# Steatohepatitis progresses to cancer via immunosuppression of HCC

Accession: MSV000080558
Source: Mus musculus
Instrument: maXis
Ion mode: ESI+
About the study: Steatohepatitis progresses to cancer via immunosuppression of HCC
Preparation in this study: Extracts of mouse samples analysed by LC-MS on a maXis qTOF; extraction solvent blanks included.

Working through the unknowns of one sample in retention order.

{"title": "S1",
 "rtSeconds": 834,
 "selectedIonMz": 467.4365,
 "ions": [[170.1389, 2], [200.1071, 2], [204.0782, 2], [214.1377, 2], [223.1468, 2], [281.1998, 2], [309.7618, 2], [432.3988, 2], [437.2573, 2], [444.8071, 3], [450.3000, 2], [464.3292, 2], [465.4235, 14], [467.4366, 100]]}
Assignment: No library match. No formula scored well. Mass differences fit H2O + NH3 to 432.3988.

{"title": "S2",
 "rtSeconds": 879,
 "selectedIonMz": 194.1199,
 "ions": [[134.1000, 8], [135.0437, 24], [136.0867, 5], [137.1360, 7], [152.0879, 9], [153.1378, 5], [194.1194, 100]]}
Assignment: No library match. No formula scored well.

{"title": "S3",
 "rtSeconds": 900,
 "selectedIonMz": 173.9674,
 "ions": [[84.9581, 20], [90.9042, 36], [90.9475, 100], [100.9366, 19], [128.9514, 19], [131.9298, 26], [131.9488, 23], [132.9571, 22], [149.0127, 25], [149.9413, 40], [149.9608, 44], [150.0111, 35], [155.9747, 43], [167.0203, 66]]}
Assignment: Reads as inorganic or metal-containing ion.

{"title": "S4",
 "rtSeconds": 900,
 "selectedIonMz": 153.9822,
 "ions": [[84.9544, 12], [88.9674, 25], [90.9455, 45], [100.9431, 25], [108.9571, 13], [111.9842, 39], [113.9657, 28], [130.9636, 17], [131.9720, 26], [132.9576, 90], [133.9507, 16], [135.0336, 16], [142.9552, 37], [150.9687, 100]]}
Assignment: Reads as inorganic or metal-containing ion.
